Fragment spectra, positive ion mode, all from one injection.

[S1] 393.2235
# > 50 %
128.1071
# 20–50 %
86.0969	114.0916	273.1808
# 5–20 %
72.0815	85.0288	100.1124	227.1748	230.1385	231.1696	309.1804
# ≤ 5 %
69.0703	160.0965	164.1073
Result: C17H33N2O8+; most likely C17H32N2O8 as [M+H]+. No structure assigned. Class: Carboxylic acids and derivatives. Estimated probability 0.88. tR 2.0 min.
Peaks: 72.0815 C4H10N+ | 85.0288 C4H5O2+ | 86.0969 C5H12N+ | 100.1124 C6H14N+ | 114.0916 C6H12NO+ | 128.1071 C7H14NO+ | 164.1073 C10H14NO+ | 230.1385 C11H20NO4+ | 273.1808 C13H25N2O4+

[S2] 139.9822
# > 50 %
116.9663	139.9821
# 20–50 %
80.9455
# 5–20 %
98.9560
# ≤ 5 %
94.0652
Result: Reads as inorganic or metal-containing ion. Estimated probability 0.80. tR 1.3 min.

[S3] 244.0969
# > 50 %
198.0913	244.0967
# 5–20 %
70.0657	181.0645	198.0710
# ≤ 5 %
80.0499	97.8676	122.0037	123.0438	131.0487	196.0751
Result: C14H14NO3+; most likely C14H13NO3 as [M+H]+. No structure assigned. Estimated probability 0.85. tR 2.0 min.
Peaks: 70.0657 C4H8N+ | 80.0499 C5H6N+ | 131.0487 C9H7O+ | 181.0645 C13H9O+ (CH5NO2 lost) | 198.0913 C13H12NO+ (CH2O2 lost) | 244.0967 C14H14NO3+ (precursor)

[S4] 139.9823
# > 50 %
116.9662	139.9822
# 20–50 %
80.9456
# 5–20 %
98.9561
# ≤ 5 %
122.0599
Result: Reads as inorganic or metal-containing ion. Estimated probability 0.80. tR 0.8 min.

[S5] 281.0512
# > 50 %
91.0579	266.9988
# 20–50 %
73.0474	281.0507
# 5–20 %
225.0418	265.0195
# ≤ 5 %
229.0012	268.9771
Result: Reads as siloxane background ion. Estimated probability 0.95. tR 1.5 min.

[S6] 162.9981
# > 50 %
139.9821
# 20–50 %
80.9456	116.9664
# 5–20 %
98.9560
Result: Reads as inorganic or metal-containing ion. Estimated probability 0.80. tR 1.5 min.

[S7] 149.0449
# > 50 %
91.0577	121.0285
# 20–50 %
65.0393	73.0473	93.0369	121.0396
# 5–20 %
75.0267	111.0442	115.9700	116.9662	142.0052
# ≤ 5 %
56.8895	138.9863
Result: Small ions: 111.0442 C6H7O2+. tR 1.3 min.

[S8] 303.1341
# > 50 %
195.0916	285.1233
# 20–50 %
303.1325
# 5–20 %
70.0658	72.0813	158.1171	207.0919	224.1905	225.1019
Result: Tentatively Aspergillspin B, OCC(O)C(O)CC(O)c1nccc2c1[nH]c1ccccc12 (C16H18N2O4, [M+H]+). Estimated probability 0.53. tR 0.8 min.
Candidates for C16H18N2O4 [M+H]+, with the chance of each: 53% Aspergillspin B, OCC(O)C(O)CC(O)c1nccc2c1[nH]c1ccccc12 | 47% other
Peaks: 70.0658 C4H8N+ | 72.0813 C4H10N+ | 195.0916 C13H11N2+ | 207.0919 C14H11N2+ (C2H8O4 lost) | 225.1019 C14H13N2O+ (C2H6O3 lost) | 285.1233 C16H17N2O3+ (H2O lost) | 303.1325 C16H19N2O4+ (precursor)

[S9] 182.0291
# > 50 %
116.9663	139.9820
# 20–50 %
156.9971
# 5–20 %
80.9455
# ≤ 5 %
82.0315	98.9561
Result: Reads as inorganic or metal-containing ion. Estimated probability 0.80. tR 1.5 min.

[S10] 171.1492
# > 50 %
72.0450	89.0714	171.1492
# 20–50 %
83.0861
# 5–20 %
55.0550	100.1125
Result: C9H19N2O+; most likely C9H18N2O as [M+H]+. No structure assigned. Estimated probability 0.89. tR 1.4 min.
Candidates for C9H18N2O [M+H]+, with the chance of each: 28% 3-Cyclohexyl-1,1-dimethylurea, CN(C)C(=O)NC1CCCCC1 | 72% other
Peaks: 55.0550 C4H7+ | 72.0450 C3H6NO+ (C6H13N lost) | 83.0861 C6H11+ (C3H8N2O lost) | 89.0714 C3H9N2O+ (C6H10 lost) | 100.1125 C6H14N+ (C3H5NO lost) | 171.1492 C9H19N2O+ (precursor)

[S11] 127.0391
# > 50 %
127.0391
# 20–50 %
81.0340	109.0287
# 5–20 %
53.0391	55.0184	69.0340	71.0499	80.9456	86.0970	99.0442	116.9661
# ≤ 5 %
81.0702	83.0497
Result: Precursor loses H2O to 109.0287, CO to 99.0442, CH2O2 to 81.0340, C2H2O3 to 53.0391. Small ions: 109.0287 C6H5O2+, 99.0442 C5H7O2+, 83.0497 C5H7O+, 81.0340 C5H5O+, 71.0499 C4H7O+, 69.0340 C4H5O+, 55.0184 C3H3O+, 53.0391 C4H5+. tR 1.5 min.

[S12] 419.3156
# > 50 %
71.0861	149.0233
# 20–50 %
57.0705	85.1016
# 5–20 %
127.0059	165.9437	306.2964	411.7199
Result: C26H43O4+; most likely C26H42O4 as [M+H]+. No structure assigned. Class: Benzene and substituted derivatives. Estimated probability 0.97. tR 1.2 min.
Candidates for C26H42O4 [M+H]+, with the chance of each: 30% Diisononyl phthalate, CC(C)CCCCCCOC(=O)c1ccccc1C(=O)OCCCCCCC(C)C | 5% Bis(3,5,5-trimethylhexyl) phthalate, CC(CCOC(=O)c1ccccc1C(=O)OCCC(C)CC(C)(C)C)CC(C)(C)C | 3% bis(2,4-dimethylheptyl) benzene-1,2-dicarboxylate, CCCC(C)CC(C)COC(=O)c1ccccc1C(=O)OCC(C)CC(C)CCC | 62% other
Peaks: 57.0705 C4H9+ | 71.0861 C5H11+ | 85.1016 C6H13+ | 149.0233 C8H5O3+

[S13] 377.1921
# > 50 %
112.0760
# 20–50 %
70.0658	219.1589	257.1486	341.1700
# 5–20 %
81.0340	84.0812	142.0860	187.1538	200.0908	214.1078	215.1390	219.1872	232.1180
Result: Tentative composition C16H29N2O8+. This spectrum alone may not be enough to confirm it. Estimated probability 0.56. tR 1.0 min.
Candidates for C16H28N2O8 [M+H]+, with the chance of each: 6% CC(C)C(NC(=O)C1CCCN1CC1(O)OC(CO)C(O)C1O)C(=O)O (in silico) | 4% CC(C)C(NC(=O)C1CCCN1CC(=O)C(O)C(O)C(O)CO)C(=O)O (in silico) | 90% other
Peaks: 70.0658 C4H8N+ | 81.0340 C5H5O+ | 84.0812 C5H10N+ | 112.0760 C6H10NO+ | 142.0860 C7H12NO2+ | 214.1078 C10H16NO4+ | 215.1390 C10H19N2O3+ | 219.1589 C11H23O4+ | 232.1180 C10H18NO5+

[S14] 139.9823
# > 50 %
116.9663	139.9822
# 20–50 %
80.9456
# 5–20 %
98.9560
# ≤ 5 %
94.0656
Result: Reads as inorganic or metal-containing ion. Estimated probability 0.80. tR 1.6 min.

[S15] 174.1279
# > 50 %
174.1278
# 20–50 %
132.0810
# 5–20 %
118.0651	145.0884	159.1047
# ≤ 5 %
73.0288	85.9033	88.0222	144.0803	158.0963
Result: Likely 2,2,4-Trimethyl-1,2-dihydroquinoline, CC1=CC(C)(C)Nc2ccccc21 (C12H15N, [M+H]+). Estimated probability 0.85. tR 0.9 min.
Candidates for C12H15N [M+H]+, with the chance of each: 85% 2,2,4-Trimethyl-1,2-dihydroquinoline, CC1=CC(C)(C)Nc2ccccc21 | 15% other
Peaks: 118.0651 C8H8N+ (C4H8 lost) | 132.0810 C9H10N+ (C3H6 lost) | 144.0803 C10H10N+ (C2H6 lost) | 145.0884 C10H11N+• | 158.0963 C11H12N+ (CH4 lost) | 159.1047 C11H13N+• | 174.1278 C12H16N+ (precursor)

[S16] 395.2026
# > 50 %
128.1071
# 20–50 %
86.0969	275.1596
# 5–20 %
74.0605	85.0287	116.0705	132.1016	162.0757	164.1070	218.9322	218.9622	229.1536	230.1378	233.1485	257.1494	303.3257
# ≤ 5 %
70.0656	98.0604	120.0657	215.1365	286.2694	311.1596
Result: Tentative composition C16H31N2O9+. Estimated probability 0.64. tR 0.7 min.
Peaks: 74.0605 C3H8NO+ | 85.0287 C4H5O2+ | 86.0969 C5H12N+ | 98.0604 C5H8NO+ | 116.0705 C5H10NO2+ | 120.0657 C4H10NO3+ | 128.1071 C7H14NO+ | 132.1016 C6H14NO2+ | 162.0757 C6H12NO4+ | 164.1070 C10H14NO+ | 257.1494 C12H21N2O4+

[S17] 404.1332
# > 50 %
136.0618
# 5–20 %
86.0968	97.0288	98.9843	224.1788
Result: Tentative composition C14H23N5O7P+. Estimated probability 0.53. tR 1.6 min.
Candidates for C14H22N5O7P [M+H]+, with the chance of each: 30% B-Factor, CCCCOP(=O)(O)OC1C(CO)OC(n2cnc3c(N)ncnc32)C1O | 6% CCOP(=O)(OCC)OCC1OC(n2cnc3c(N)ncnc32)C(O)C1O | 64% other
Peaks: 86.0968 C5H12N+ | 97.0288 C5H5O2+ | 98.9843 H4O4P+ | 136.0618 C5H6N5+

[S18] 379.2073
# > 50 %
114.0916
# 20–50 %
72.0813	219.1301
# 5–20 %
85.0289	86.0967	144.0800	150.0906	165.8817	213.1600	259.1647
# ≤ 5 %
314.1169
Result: C16H31N2O8+; most likely C16H30N2O8 as [M+H]+. No structure assigned. Class: Carboxylic acids and derivatives. A better scan would help confirm this. Estimated probability 0.89. tR 1.3 min.
Peaks: 72.0813 C4H10N+ | 85.0289 C4H5O2+ | 86.0967 C5H12N+ | 114.0916 C6H12NO+ | 213.1600 C11H21N2O2+

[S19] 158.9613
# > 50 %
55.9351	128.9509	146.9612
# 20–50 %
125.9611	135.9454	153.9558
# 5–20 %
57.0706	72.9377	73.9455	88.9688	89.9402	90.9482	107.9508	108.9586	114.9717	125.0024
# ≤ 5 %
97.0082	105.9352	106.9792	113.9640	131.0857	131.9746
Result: Reads as inorganic or metal-containing ion. Estimated probability 0.80. tR 1.2 min.

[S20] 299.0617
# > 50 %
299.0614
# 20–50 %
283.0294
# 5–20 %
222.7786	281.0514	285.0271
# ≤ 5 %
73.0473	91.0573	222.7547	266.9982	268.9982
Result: Reads as metal adduct ion. Estimated probability 0.52. tR 1.2 min.

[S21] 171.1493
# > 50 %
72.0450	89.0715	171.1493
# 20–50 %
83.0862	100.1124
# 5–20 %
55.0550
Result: C9H19N2O+; most likely C9H18N2O as [M+H]+. No structure assigned. Estimated probability 0.90. tR 2.0 min.
Candidates for C9H18N2O [M+H]+, with the chance of each: 28% 3-Cyclohexyl-1,1-dimethylurea, CN(C)C(=O)NC1CCCCC1 | 72% other
Peaks: 55.0550 C4H7+ | 72.0450 C3H6NO+ (C6H13N lost) | 83.0862 C6H11+ (C3H8N2O lost) | 89.0715 C3H9N2O+ (C6H10 lost) | 100.1124 C6H14N+ (C3H5NO lost) | 171.1493 C9H19N2O+ (precursor)

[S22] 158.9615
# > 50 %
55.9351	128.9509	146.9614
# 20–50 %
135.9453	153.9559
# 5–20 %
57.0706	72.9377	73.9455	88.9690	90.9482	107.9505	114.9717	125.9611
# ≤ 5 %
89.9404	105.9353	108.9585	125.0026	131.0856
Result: Reads as inorganic or metal-containing ion. Estimated probability 0.80. tR 1.8 min.

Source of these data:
The study covers: Botrytis cinerea, Bacillus subtilis
Acquired on: Q Exactive HF
Method: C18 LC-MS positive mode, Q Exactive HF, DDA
Title: Botrytis-Bacillus - Interaction
